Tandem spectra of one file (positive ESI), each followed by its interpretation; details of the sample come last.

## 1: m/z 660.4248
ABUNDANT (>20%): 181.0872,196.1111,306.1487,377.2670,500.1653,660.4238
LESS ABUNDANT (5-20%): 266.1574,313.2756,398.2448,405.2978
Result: Unknown. tR 10.6 min.

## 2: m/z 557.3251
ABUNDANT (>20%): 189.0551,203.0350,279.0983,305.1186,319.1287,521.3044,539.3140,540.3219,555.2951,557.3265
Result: Precursor loses H2O to 539.3140, 2 H2O to 521.3044. tR 10.7 min.

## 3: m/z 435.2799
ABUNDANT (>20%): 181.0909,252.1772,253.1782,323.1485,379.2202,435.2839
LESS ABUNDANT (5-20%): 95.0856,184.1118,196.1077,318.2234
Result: Tentative composition C31H35N2+. A better scan would help confirm this. tR 10.7 min.

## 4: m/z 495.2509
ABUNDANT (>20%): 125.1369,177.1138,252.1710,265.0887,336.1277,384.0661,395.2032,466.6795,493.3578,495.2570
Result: No annotation. tR 10.8 min.

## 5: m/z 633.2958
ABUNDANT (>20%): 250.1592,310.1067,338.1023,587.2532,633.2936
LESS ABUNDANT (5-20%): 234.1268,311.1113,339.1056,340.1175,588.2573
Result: Precursor loses C2H6O to 587.2532. Candidate ion formulas, none certain: C31H45N4O8S+, score 0.08. tR 11.0 min.

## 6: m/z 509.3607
ABUNDANT (>20%): 281.0779,373.2358 [C21H34NaO4+],374.2366
LESS ABUNDANT (5-20%): 251.0704,256.2602,375.2429,507.3943
LOW ABUNDANCE (<5%): 168.9640,282.0844,507.2910
Result: Tentative composition C31H50NaO4+. (p = 0.66). tR 11.6 min.

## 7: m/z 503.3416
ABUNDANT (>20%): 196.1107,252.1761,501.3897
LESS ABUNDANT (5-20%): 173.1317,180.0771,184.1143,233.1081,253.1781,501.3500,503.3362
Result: Tentative composition C36H43N2+. A better scan would help confirm this. tR 11.7 min.

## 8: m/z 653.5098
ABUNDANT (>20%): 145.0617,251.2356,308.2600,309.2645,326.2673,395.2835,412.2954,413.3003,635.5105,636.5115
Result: C37H69N2O7+; most likely C37H68N2O7 as [M+H]+. No structure assigned. tR 12.4 min.

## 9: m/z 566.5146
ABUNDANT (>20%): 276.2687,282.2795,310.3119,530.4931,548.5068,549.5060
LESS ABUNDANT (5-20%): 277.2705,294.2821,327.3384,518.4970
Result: Ion formula C35H68NO4+; adduct and structure open. tR 12.7 min.

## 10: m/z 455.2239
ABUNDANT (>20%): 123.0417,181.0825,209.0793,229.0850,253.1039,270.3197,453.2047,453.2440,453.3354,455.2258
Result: No annotation. tR 13.4 min.

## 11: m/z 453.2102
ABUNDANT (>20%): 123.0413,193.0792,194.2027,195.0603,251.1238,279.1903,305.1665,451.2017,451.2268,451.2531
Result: No annotation. tR 13.8 min.

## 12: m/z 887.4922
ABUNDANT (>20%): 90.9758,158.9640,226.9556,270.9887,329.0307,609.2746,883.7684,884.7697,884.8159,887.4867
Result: Not annotated. tR 14.6 min.

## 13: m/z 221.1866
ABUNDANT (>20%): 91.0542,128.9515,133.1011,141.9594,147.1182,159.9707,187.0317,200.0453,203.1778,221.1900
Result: Unassigned. tR 15.0 min.

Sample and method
Source: Citrus sinensis
MS platform: maXis 4G
Preparation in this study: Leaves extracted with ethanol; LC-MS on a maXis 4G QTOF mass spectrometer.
Extract: ethanol
Material: leaf
Method: maXis 4G LC-MS
Dataset: UCR citrus survivor study orchard samples 2018
Accession: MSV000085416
